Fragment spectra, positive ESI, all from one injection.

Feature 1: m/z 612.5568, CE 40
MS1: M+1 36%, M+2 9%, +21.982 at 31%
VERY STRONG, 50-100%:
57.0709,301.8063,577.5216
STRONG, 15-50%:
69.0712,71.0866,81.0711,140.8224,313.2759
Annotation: Best ion formula, uncertain: C37H74NO5+. RT = 6.3 min.
Peak assignments: 577.5216 = C37H69O4+ loss of H2O + NH3; 313.2759 = C19H37O3+; 81.0711 = C6H9+; 71.0866 = C5H11+; 69.0712 = C5H9+; 57.0709 = C4H9+

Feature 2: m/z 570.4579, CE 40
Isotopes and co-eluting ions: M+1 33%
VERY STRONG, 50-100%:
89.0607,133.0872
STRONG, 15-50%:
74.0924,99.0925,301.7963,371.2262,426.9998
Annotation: Likely formula C29H60O9 ([M+NH4]+, ion C29H64NO9+). Class: Organooxygen compounds. This scan alone may not settle the call. Confidence 0.90. RT = 6.3 min.
Candidates for C29H60O9 [M+NH4]+, with the chance of each: CCCCCCCCCCCC(C)OCCOCCOCCOCCOCCOCCOCCOCCO 0.23; CCCCCCCCCCCCCOCCOCCOCCOCCOCCOCCOCCOCCO 0.13; CCCCCCCCCCC(CC)OCCOCCOCCOCCOCCOCCOCCOCCO (in silico) 0.03; CCCCCCC(CCCCCC)OCCOCCOCCOCCOCCOCCOCCOCCO (in silico) 0.03; not listed 0.58
Peak assignments: 133.0872 = C6H13O3+; 89.0607 = C4H9O2+

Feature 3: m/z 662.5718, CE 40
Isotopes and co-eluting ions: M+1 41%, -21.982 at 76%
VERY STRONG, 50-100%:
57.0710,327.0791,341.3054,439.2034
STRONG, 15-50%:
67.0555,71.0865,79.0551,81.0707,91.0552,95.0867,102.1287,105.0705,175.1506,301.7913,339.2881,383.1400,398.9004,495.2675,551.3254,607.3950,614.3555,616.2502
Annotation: Ion formula C41H76NO5+; adduct and structure open. RT = 6.3 min

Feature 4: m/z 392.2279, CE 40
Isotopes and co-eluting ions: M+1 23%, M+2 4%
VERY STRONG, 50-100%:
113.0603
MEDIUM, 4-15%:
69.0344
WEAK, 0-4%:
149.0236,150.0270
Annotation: Tentatively C=C(C)C(=O)OCCOCCOCCOCCOCCOC(=O)C(=C)C (C18H30O8, [M+NH4]+). Confidence 0.68. RT = 6.3 min.
Candidates for C18H30O8 [M+NH4]+, with the chance of each: C=C(C)C(=O)OCCOCCOCCOCCOCCOC(=O)C(=C)C 0.68; not listed 0.32
Peak assignments: 113.0603 = C6H9O2+; 69.0344 = C4H5O+

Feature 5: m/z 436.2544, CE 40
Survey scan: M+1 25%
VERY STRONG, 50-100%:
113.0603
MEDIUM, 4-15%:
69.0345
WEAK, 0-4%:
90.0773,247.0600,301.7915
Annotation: Tentatively C=C(C)C(=O)OCCOCCOCCOCCOCCOCCOC(=O)C(=C)C or a related isomer (C20H34O9, [M+NH4]+). Class: Carboxylic acids and derivatives. Confidence 0.51. RT = 6.3 min.
Candidates for C20H34O9 [M+NH4]+, with the chance of each: C=C(C)C(=O)OCCOCCOCCOCCOCCOCCOC(=O)C(=C)C 0.30; not listed 0.70
Peak assignments: 113.0603 = C6H9O2+; 69.0345 = C4H5O+

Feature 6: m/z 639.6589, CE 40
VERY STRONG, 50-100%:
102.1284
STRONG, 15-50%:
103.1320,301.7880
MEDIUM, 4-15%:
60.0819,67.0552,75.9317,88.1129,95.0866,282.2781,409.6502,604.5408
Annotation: Small ions: 102.1284 C6H16N+, 95.0866 C7H11+, 88.1129 C5H14N+, 67.0552 C5H7+. No formula scored well. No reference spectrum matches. RT = 6.3 min

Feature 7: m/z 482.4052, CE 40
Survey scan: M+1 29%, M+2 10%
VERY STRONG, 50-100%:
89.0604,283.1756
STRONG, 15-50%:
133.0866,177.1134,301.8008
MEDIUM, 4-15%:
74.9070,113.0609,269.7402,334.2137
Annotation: Likely formula C25H52O7 ([M+NH4]+, ion C25H56NO7+). Class: Organooxygen compounds. Confidence 0.89. RT = 6.3 min.
Candidates for C25H52O7 [M+NH4]+, with the chance of each: CCCCCCCCCCCCCOCCOCCOCCOCCOCCOCCO 0.28; CCCCCCCCCCCC(C)OCCOCCOCCOCCOCCOCCO (in silico) 0.06; not listed 0.66
Peak assignments: 113.0609 = C6H9O2+

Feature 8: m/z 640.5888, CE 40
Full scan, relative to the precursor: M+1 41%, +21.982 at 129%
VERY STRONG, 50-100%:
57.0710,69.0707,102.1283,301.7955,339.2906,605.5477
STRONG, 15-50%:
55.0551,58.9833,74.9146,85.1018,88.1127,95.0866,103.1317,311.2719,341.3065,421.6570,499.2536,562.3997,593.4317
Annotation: Ion formula C39H78NO5+; adduct and structure open. This scan alone may not settle the call. Confidence 0.97. RT = 6.3 min.
Peak assignments: 341.3065 = C21H41O3+; 339.2906 = C21H39O3+; 95.0866 = C7H11+; 85.1018 = C6H13+; 69.0707 = C5H9+; 57.0710 = C4H9+; 55.0551 = C4H7+

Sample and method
Mass spectrometer: Thermo Q Exactive HF hybrid Orbitrap
Study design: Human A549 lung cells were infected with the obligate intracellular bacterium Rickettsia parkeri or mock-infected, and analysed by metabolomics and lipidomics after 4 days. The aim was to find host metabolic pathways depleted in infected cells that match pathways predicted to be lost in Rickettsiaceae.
Run type: blank
Project: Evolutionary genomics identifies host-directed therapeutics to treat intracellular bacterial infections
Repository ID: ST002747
